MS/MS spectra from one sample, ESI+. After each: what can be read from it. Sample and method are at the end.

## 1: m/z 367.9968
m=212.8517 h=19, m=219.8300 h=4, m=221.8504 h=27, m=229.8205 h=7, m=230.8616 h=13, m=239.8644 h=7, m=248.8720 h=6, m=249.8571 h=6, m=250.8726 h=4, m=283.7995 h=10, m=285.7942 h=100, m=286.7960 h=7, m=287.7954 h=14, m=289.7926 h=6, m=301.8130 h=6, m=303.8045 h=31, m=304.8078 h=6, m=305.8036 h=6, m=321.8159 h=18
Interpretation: Likely inorganic or metal-containing ion. Estimated probability 0.65. Elutes at 12.4 min.

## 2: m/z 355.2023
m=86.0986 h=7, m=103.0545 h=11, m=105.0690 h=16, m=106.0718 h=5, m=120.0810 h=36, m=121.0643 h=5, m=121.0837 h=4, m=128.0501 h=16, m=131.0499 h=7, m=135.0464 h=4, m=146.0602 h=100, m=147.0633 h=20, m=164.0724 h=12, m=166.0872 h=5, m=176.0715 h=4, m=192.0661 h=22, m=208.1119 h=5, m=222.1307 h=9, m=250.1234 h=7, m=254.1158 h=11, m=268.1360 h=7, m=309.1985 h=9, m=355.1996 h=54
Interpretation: Tentative formulas, best first: C21H27N2O3+, score 0.78. Top candidate: [M+H]+ of C21H26N2O3. Assuming C21H27N2O3+: peaks explained: 250.1234 C17H16NO+, 208.1119 C15H14N+, 192.0661 C10H10NO3+, 176.0715 C10H10NO2+, 166.0872 C9H12NO2+, 146.0602 C9H8NO+, 131.0499 C9H7O+, 128.0501 C9H6N+, 121.0643 C8H9O+, 120.0810 C8H10N+, 105.0690 C8H9+, 103.0545 C8H7+. Elutes at 3.3 min.

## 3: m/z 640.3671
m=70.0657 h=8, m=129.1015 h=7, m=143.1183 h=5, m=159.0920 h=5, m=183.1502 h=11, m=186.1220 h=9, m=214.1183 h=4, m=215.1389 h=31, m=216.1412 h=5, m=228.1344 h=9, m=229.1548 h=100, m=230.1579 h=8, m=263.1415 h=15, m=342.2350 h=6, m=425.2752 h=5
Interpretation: Best ion formula, uncertain: C29H50N7O9+. The call may need more than this one scan. Estimated probability 0.56. Elutes at 3.5 min.
Fragment ions: 70.0657 C4H8N+; 129.1015 C6H13N2O+; 143.1183 C7H15N2O+; 159.0920 C10H11N2+; 183.1502 C10H19N2O+; 214.1183 C9H16N3O3+; 215.1389 C10H19N2O3+; 228.1344 C10H18N3O3+; 229.1548 C11H21N2O3+; 263.1415 C17H17N3+•; 342.2350 C12H32N5O6+

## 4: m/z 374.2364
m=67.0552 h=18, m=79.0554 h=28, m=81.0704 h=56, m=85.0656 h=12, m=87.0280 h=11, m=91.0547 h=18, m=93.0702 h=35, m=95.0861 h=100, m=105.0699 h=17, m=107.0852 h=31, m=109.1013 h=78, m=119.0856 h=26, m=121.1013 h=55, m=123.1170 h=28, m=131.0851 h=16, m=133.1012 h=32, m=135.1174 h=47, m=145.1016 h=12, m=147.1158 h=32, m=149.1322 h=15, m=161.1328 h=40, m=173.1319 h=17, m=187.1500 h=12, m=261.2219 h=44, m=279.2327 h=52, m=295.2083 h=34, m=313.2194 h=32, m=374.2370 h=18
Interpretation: Tentative formulas, best first: C19H36NO4S+, score 0.87; C22H33ClN3+, score 0.10. Top candidate: [M+H]+ of C19H35NO4S. Assuming C19H36NO4S+: fragments: 313.2194 C18H33O2S+, 295.2083 C18H31OS+, 279.2327 C18H31O2+, 261.2219 C18H29O+, 173.1319 C13H17+, 161.1328 C12H17+, 149.1322 C11H17+, 145.1016 C11H13+, 135.1174 C10H15+, 133.1012 C10H13+, 131.0851 C10H11+, 123.1170 C9H15+, 121.1013 C9H13+, 119.0856 C9H11+, 109.1013 C8H13+, 107.0852 C8H11+, 105.0699 C8H9+, 95.0861 C7H11+, 93.0702 C7H9+, 91.0547 C7H7+, 85.0656 C5H9O+, 81.0704 C6H9+, 67.0552 C5H7+. Elutes at 4.2 min.

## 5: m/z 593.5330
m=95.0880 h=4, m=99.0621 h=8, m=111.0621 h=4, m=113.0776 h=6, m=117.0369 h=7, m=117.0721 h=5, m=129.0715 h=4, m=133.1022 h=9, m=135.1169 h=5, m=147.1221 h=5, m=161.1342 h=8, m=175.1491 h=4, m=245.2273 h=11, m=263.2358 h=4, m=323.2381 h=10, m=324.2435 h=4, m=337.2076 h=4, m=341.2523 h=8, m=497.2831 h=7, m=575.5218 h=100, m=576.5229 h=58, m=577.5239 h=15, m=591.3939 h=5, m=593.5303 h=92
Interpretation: Precursor loses H2O to 575.5218. By mass alone: 135.1169 C10H15+. Elutes at 7.9 min.

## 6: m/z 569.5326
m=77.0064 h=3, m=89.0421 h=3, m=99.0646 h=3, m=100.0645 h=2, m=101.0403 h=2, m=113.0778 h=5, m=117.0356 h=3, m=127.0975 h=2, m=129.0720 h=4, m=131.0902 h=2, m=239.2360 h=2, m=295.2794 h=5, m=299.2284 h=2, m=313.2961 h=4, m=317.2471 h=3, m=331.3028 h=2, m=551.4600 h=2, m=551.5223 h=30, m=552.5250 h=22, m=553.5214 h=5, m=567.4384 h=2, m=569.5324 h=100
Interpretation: Precursor loses H2O to 551.5223. By mass alone: 127.0975 C5H11N4+. Elutes at 8.2 min.

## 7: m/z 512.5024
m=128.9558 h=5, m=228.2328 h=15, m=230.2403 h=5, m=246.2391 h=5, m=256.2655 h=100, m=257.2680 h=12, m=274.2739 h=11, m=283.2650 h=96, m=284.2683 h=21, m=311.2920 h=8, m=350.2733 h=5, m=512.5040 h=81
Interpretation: Ion formula C32H66NO3+; adduct and structure open. This scan alone may not settle the call. Elutes at 8.8 min.

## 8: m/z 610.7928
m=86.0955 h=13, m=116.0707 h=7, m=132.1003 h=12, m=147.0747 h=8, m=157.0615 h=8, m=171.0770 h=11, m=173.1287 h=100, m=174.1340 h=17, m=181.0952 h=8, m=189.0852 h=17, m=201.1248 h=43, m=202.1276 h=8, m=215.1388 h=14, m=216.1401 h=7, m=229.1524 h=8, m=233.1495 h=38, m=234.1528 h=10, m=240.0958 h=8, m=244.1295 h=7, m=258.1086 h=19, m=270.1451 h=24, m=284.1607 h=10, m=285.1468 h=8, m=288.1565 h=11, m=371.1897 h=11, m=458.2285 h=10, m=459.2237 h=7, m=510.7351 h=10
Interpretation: By mass alone: 173.1287 C8H17N2O2+, 171.0770 C7H11N2O3+, 116.0707 C5H10NO2+. Elutes at 2.9 min.

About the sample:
Source: Homo sapiens
MS platform: maXis
Preparation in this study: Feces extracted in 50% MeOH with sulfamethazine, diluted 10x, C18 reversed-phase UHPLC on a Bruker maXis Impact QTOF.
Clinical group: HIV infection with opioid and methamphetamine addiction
Material: feces
Treatment: with buffer
Method: C18 RP-UHPLC, Bruker maXis Impact
Extract: 50% methanol
Study: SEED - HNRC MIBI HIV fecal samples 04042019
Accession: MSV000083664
